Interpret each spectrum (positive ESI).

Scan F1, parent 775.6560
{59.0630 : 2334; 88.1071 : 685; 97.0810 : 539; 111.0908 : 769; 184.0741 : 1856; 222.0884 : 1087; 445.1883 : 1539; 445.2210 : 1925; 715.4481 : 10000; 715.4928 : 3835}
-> Ion formula probably C47H87N2O6+. This ion alone may not settle the call. RT = 9.0 min

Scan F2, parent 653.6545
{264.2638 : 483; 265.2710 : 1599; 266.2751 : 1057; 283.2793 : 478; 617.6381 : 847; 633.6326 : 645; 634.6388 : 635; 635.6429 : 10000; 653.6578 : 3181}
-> Neutral losses: H2O to 635.6429. Formula candidates: C41H85N2O3+ (42% of fragment height). The first would be C41H84N2O3 as [M+H]+. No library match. RT = 8.9 min

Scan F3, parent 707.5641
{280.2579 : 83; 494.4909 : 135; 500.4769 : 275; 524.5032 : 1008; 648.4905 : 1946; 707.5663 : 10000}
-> Ion formula probably C38H78N2O7P+. What was isolated is the M+2 isotope of that ion. RT = 5.3 min

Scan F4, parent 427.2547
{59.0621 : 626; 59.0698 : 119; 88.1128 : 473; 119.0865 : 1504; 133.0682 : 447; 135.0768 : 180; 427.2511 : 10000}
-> Small ions: 119.0865 C9H11+, 88.1128 C5H14N+. No confident formula. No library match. RT = 1.2 min

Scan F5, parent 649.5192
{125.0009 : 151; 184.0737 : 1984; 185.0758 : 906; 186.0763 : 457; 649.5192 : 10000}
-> Probably SM 30:1;O2, C35H71N2O6P, as [M+H]+. What was isolated is the M+2 isotope of that ion. (p = 0.85). RT = 4.3 min

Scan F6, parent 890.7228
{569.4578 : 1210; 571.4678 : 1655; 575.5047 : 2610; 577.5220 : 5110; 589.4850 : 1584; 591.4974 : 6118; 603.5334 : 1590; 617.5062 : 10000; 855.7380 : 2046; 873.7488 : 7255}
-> Composition C57H96NO6+; not identified further. RT = 9.7 min

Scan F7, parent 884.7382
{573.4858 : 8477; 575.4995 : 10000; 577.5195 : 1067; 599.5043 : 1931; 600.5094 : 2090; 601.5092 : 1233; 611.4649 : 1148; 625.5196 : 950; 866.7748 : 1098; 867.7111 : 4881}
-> Composition C55H98NO7+; not identified further. Class: Glycerolipids. (p = 0.99). RT = 9.6 min.
Annotated peaks: 573.4858 = C37H65O4+; 577.5195 = C37H69O4+; 599.5043 = C39H67O4+; 600.5094 = C39H68O4+•; 601.5092 = C38H67NO4+•; 611.4649 = C39H63O5+; 625.5196 = C41H69O4+; 867.7111 = C55H95O7+

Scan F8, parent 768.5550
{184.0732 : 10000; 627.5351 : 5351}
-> Ion formula probably C43H79NO8P+. (p = 0.68). RT = 6.8 min.
Annotated peaks: 184.0732 = C5H15NO4P+; 627.5351 = C41H71O4+

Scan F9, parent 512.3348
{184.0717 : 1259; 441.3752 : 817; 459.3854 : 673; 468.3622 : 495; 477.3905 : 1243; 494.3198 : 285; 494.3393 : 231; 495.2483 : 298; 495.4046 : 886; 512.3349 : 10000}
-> Ion formula probably C24H51NO8P+. This spectrum alone may not be enough to confirm it. RT = 1.2 min

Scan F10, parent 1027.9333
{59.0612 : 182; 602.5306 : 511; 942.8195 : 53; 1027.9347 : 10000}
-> Ion formula probably C65H123N2O6+. This ion alone may not settle the call. RT = 11.4 min

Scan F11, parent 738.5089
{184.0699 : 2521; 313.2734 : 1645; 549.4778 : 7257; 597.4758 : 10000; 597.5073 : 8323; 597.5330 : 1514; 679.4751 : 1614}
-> Composition C41H73NO8P+; not identified further. Class: Glycerophospholipids. This scan alone may not settle the call. (p = 0.93). RT = 6.0 min.
Annotated peaks: 313.2734 = C19H37O3+

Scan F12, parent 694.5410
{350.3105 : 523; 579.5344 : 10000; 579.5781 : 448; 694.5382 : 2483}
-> Ion formula probably C37H77NO8P+. RT = 3.1 min

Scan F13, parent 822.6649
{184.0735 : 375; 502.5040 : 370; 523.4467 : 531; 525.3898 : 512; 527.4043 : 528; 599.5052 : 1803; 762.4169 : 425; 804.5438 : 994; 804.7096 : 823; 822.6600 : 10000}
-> No confident formula. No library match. RT = 9.2 min

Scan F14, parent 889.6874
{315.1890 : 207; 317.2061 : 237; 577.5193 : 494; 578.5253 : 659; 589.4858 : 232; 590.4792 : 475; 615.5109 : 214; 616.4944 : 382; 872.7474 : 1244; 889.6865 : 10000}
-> Composition C55H94NaO7+; not identified further. This ion alone may not settle the call. RT = 9.6 min

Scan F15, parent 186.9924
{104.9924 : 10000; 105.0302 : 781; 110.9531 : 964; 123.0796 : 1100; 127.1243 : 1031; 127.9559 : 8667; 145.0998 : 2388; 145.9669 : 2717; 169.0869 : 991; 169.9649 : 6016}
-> Neutral losses: NH3 to 169.9649. No confident formula. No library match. RT = 11.7 min

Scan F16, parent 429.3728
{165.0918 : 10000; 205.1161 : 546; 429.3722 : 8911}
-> Ion formula probably C29H49O2+. This scan alone may not settle the call. (p = 0.82). RT = 5.1 min.
Annotated peaks: 165.0918 = C10H13O2+; 429.3722 = precursor

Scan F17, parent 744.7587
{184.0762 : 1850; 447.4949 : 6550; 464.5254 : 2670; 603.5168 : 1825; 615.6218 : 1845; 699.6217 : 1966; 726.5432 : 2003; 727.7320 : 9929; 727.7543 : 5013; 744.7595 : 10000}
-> Ion formula probably C50H98NO2+. (p = 0.76). RT = 11.4 min.
Annotated peaks: 447.4949 = C32H63+; 727.7320 = C50H95O2+; 744.7595 = precursor

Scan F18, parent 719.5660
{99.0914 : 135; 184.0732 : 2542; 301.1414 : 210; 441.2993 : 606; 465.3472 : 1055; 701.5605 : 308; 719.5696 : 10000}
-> Likely formula C39H79N2O7P ([M+H]+, ion C39H80N2O7P+). (p = 0.89). RT = 4.8 min.
Annotated peaks: 99.0914 = C5H11N2+; 184.0732 = C5H15NO4P+; 301.1414 = C11H26O7P+; 441.2993 = C21H46O7P+; 465.3472 = C23H50N2O5P+; 701.5605 = C39H78N2O6P+; 719.5696 = precursor

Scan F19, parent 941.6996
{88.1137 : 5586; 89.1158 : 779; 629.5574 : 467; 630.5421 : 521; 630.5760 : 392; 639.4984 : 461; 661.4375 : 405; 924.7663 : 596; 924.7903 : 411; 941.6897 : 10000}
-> Composition C59H98KO6+; not identified further. This ion alone may not settle the call. RT = 10.0 min

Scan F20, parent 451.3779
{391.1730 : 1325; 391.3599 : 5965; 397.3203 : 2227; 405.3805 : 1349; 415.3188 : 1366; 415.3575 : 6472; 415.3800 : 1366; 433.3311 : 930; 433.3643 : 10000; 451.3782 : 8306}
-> Ion formula probably C28H51O4+. RT = 1.2 min

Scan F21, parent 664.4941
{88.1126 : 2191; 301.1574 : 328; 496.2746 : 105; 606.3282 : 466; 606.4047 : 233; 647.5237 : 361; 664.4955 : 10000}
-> Ion formula probably C35H71NO8P+. This scan alone may not settle the call. (p = 0.68). RT = 4.4 min

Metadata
Run details: run type: pooled QC
Dataset: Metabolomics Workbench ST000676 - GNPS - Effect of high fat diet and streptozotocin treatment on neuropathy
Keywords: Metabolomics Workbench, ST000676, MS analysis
